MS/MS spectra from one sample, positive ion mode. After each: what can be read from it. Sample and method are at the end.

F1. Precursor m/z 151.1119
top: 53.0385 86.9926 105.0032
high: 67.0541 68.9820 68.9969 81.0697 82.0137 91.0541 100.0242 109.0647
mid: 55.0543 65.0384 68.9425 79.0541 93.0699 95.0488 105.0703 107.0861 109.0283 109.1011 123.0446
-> Composition C10H15O+; not identified further. Much of the strong signal is not assigned to this ion. Retention time: 4.4 min.

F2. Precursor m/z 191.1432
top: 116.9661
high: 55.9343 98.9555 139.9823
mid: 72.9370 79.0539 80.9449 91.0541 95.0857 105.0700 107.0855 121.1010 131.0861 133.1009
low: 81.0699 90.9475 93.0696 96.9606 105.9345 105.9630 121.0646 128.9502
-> Composition C13H19O+; not identified further. This scan alone may not settle the call. Much of the strong signal is not assigned to this ion. Retention time: 4.4 min.

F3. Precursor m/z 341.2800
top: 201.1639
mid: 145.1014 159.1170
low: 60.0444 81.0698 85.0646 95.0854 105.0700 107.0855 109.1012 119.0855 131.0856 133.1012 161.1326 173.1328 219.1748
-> Low-mass fragments fit 161.1326 C12H17+. Retention time: 4.4 min.

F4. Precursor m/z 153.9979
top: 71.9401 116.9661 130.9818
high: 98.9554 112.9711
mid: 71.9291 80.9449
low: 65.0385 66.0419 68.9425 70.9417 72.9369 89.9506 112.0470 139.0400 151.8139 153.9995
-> Likely inorganic or metal-containing ion. Retention time: 4.5 min.

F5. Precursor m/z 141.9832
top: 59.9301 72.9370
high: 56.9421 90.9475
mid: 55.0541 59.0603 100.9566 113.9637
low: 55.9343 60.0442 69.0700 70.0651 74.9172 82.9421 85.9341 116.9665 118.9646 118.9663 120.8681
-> Likely inorganic or metal-containing ion. Retention time: 4.5 min.

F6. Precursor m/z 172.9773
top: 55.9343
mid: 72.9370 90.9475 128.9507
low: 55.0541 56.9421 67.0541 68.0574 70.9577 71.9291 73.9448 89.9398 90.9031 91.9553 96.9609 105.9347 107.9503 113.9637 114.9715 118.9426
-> Likely inorganic or metal-containing ion. Retention time: 4.5 min.

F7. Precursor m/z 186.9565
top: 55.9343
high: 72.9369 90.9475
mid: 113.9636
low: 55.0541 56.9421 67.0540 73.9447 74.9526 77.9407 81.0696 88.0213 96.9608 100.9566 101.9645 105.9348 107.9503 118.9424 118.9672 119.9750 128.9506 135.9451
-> Likely inorganic or metal-containing ion. Retention time: 4.5 min.

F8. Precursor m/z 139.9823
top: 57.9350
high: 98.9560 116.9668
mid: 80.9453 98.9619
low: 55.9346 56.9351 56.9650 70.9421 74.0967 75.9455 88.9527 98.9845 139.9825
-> Likely inorganic or metal-containing ion. Retention time: 4.6 min.

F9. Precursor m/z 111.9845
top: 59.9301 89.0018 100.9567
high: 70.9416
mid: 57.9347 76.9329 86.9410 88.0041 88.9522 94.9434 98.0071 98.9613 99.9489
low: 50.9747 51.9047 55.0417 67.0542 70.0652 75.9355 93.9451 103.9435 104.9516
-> Likely inorganic or metal-containing ion. Retention time: 4.6 min.

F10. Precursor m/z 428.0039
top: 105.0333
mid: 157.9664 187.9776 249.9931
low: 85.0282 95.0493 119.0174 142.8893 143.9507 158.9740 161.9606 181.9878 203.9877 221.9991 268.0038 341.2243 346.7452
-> Ranked ion formulas (unconfirmed): C14H10N3O11S+ 0.12. Low-mass fragments fit 95.0493 C6H7O+, 85.0282 C4H5O2+. Retention time: 4.6 min.

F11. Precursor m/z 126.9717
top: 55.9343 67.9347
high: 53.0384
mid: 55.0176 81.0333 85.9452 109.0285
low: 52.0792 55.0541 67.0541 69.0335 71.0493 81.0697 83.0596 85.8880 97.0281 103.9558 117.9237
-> Likely iron adduct ion: FeC3H5NO+. Retention time: 4.7 min.

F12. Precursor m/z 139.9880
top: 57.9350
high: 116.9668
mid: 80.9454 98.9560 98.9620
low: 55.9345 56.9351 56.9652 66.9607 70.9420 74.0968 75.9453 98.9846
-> Likely inorganic or metal-containing ion. Retention time: 4.7 min.

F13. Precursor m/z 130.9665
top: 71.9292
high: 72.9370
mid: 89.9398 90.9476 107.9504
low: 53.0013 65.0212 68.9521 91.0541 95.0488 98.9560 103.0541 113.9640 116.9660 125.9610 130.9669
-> Likely inorganic or metal-containing ion. Retention time: 4.7 min.

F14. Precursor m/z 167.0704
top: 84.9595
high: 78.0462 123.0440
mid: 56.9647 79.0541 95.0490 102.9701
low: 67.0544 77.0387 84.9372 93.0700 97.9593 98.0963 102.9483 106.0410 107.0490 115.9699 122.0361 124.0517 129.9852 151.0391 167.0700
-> Composition C9H11O3+; not identified further. Much of the strong signal is not assigned to this ion. Retention time: 4.8 min.

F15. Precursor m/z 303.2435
top: 70.0650 [C4H8N+]
high: 112.0755 [C6H10NO+] 147.1169 [C11H15+] 187.1484 [C14H19+] 244.2065 [C17H26N+ loss of C2H5NO] 303.2437 [C19H31N2O+ precursor]
mid: 119.0857 [C9H11+] 145.1010 [C11H13+] 204.1749 [C14H22N+ loss of C5H9NO]
low: 58.0650 [C3H8N+] 95.0854 [C7H11+] 107.0853 [C8H11+] 108.0805 [C7H10N+] 110.0964 [C7H12N+] 114.0914 [C6H12NO+] 121.1012 [C9H13+] 122.0963 [C8H12N+] 135.1172 [C10H15+] 136.1124 [C9H14N+] 159.1170 [C12H15+] 192.1745 [C13H22N+] 227.1799 [C17H23+ loss of C2H8N2O]
-> Tentative composition C19H31N2O+. Retention time: 4.8 min.

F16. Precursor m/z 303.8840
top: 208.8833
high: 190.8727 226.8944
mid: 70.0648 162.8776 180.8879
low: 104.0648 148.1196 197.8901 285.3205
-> Likely inorganic or metal-containing ion. Retention time: 4.8 min.

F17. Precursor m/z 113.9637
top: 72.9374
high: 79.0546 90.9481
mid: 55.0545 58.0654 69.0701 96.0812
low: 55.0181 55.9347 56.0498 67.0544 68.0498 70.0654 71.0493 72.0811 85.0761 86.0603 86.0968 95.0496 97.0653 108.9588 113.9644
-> Likely iron adduct ion: FeC2H4NO+. This scan alone may not settle the call. Retention time: 4.9 min.

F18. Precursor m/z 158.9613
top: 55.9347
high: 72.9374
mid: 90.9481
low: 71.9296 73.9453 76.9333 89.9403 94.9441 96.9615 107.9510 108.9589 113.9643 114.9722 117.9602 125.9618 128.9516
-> Likely inorganic or metal-containing ion. Retention time: 4.9 min.

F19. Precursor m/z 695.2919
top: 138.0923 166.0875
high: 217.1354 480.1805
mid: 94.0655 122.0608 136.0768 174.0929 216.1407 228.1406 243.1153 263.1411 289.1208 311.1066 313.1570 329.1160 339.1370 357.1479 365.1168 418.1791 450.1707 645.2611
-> Low-mass fragments fit 94.0655 C6H8N+. Retention time: 4.9 min.

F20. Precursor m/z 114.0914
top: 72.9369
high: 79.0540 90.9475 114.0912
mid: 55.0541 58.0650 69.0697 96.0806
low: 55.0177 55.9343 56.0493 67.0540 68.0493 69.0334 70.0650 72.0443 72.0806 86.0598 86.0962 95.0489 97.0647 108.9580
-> C6H12NO+; most likely C6H11NO as [M+H]+. No structure assigned. Much of the strong signal is not assigned to this ion. Retention time: 4.9 min.

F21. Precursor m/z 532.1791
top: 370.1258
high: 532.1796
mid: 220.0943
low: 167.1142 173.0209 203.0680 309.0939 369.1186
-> Ranked ion formulas (unconfirmed): C24H31NNaO11+ 0.68. Top candidate: [M+Na]+ of C24H31NO11. Under C24H31NNaO11+: fragments: 370.1258 C18H21NNaO6+, 369.1186 C17H21O9+, 309.0939 C13H18NaO7+, 220.0943 C10H15NNaO3+, 203.0680 C10H12NaO3+, 173.0209 C8H6NaO3+. Neutral losses: C6H10O5 to 370.1258. Retention time: 5.0 min.

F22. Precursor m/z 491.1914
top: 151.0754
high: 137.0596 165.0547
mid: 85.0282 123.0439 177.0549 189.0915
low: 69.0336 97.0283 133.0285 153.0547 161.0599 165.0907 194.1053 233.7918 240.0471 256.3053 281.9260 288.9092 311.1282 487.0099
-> Ranked ion formulas (unconfirmed): C25H31O10+ 0.88. Under C25H31O10+: peaks explained: 189.0915 C12H13O2+, 177.0549 C10H9O3+, 165.0907 C10H13O2+, 165.0547 C9H9O3+, 153.0547 C8H9O3+, 151.0754 C9H11O2+, 137.0596 C8H9O2+, 133.0285 C8H5O2+, 123.0439 C7H7O2+, 97.0283 C5H5O2+, 85.0282 C4H5O2+. Retention time: 5.0 min.

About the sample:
Organism or sample type: Piper
Mass spectrometer: Orbitrap ID-X
Preparation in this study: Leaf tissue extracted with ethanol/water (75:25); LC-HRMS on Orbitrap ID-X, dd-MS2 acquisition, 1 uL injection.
Method: LC-HRMS Orbitrap ID-X, dd-MS2, 1 uL injection
Material: leaf
Extract: ethanol/water 75:25
Study: Piper Plants LC-HRMS Screening
